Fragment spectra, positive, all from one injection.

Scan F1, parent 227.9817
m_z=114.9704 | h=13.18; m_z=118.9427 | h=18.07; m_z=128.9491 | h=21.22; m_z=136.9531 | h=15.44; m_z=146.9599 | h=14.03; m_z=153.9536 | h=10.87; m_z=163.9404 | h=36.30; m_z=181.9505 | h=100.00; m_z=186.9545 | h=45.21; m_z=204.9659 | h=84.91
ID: Likely inorganic or metal-containing ion. Elutes at 624 s.

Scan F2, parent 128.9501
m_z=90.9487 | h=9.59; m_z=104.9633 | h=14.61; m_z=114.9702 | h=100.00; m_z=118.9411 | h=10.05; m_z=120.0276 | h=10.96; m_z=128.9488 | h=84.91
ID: Tentative composition C2H3Cl2O2+. A better scan would help confirm this. Some main peaks are unassigned, so the spectrum may be mixed. Elutes at 624 s.

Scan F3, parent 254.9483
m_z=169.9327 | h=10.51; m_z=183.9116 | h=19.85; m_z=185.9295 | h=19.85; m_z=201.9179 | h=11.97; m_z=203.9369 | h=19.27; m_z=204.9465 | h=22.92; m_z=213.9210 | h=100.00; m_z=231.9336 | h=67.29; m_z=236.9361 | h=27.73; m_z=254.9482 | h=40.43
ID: Likely inorganic or metal-containing ion. Elutes at 623 s.

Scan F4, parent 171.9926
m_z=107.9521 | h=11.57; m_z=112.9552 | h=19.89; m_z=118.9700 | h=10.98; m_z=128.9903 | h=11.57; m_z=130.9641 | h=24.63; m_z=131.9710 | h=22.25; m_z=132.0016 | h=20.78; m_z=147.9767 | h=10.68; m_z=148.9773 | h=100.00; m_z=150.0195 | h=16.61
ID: Likely inorganic or metal-containing ion. A better scan would help confirm this. Elutes at 630 s.

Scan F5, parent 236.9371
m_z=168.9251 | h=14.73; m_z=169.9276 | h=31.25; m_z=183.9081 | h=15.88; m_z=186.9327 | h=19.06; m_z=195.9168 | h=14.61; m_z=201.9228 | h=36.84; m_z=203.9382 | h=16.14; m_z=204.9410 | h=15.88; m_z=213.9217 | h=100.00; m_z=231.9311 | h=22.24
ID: Likely inorganic or metal-containing ion. Elutes at 632 s.

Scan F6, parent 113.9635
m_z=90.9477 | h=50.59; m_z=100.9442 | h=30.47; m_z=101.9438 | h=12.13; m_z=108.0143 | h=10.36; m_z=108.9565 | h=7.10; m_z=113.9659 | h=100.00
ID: Probably not a sample metabolite as such: iron adduct ion, FeC2H4NO+. A better scan would help confirm this. Elutes at 625 s.

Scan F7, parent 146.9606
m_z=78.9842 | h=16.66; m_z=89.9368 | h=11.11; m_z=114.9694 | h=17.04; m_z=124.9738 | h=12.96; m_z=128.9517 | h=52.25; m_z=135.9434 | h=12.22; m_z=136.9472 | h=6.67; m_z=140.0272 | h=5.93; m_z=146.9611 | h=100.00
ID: Likely inorganic or metal-containing ion. Elutes at 627 s.

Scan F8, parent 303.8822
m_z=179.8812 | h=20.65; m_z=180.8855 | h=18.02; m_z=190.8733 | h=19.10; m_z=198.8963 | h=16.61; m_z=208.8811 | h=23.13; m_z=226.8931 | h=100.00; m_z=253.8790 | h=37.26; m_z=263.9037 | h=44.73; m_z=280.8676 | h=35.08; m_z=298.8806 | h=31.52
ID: Likely inorganic or metal-containing ion. A better scan would help confirm this. Elutes at 627 s.

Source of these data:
Organism or sample type: Homo sapiens
MS platform: maXis
This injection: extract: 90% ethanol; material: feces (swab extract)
Dataset: AMG 500 09202016
Repository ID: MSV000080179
